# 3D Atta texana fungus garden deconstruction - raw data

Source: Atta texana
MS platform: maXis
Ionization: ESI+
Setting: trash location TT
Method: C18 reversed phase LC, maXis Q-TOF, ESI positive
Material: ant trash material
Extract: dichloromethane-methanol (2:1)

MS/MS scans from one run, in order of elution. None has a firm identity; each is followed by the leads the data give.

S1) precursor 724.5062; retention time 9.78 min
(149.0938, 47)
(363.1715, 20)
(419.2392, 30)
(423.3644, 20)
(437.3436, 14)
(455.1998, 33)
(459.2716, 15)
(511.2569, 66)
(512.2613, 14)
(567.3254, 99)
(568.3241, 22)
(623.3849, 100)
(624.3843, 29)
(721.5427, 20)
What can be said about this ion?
Formula: undetermined. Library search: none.

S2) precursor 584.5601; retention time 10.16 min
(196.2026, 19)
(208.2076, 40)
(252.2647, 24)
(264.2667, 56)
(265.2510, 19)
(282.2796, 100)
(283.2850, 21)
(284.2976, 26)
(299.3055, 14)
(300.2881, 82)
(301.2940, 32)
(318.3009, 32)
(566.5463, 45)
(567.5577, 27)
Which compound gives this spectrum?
Tentative composition C36H74NO4+. The call may need more than this one scan.

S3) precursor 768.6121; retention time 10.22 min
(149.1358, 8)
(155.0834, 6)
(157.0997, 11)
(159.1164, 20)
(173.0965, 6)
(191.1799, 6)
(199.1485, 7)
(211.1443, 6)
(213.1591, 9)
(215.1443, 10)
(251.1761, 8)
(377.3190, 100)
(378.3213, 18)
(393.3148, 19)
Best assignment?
Tentative composition C48H82NO6+.

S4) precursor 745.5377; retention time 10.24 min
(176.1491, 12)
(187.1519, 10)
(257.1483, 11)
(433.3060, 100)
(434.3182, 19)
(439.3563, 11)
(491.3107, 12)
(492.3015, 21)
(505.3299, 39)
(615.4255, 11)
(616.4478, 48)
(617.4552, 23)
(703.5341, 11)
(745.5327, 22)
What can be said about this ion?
Formula: undetermined. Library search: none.

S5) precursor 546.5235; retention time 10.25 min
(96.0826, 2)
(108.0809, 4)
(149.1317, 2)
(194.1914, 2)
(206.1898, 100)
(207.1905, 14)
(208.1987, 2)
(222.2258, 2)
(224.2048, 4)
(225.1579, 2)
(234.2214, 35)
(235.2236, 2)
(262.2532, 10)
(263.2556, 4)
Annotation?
A weak lead: Cer 36:2;O2, C36H69NO3, [M+H-H2O]+.

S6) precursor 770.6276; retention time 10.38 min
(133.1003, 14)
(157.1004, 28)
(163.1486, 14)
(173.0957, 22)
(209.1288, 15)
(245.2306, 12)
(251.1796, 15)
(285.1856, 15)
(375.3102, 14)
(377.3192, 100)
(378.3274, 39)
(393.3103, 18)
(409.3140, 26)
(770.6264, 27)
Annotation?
By mass alone: 163.1486 C12H19+, 157.1004 C12H13+, 133.1003 C10H13+. Formula: undetermined. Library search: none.

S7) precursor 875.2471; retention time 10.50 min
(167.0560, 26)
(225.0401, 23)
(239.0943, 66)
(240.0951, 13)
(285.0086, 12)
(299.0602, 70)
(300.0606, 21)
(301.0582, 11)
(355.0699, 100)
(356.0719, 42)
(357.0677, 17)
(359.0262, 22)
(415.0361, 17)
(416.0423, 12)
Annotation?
Likely siloxane background ion.

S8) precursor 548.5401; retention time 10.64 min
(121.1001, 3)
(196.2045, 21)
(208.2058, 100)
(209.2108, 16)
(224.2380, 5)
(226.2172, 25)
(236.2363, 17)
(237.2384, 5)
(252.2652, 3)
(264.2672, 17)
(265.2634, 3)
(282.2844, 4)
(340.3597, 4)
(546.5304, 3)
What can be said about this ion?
A weak lead: Cer 36:1;O2, C36H71NO3, [M+H-H2O]+. This ion alone may not settle the call.

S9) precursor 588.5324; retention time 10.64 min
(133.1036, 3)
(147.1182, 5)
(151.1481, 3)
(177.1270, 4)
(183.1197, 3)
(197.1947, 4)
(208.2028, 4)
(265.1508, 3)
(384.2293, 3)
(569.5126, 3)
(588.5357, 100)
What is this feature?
Ion formula C36H71NNaO3+; adduct and structure open. This ion alone may not settle the call.

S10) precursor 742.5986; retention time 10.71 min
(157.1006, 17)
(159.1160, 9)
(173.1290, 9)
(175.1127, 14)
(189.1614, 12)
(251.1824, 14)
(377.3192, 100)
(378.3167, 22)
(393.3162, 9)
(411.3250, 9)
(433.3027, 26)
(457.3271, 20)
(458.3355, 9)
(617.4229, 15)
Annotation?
By mass alone: 159.1160 C12H15+, 157.1006 C12H13+. Formula: undetermined. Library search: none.

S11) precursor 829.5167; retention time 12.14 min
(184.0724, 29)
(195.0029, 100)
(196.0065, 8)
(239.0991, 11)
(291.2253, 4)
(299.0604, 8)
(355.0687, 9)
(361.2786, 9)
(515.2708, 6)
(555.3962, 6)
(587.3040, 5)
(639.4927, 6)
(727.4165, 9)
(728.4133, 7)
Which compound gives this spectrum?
Tentative composition C42H79NaO12P+.

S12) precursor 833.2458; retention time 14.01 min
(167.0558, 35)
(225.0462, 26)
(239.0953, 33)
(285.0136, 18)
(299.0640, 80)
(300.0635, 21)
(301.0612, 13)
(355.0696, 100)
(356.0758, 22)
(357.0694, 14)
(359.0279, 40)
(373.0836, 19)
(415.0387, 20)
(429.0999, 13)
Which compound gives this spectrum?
Likely siloxane background ion.
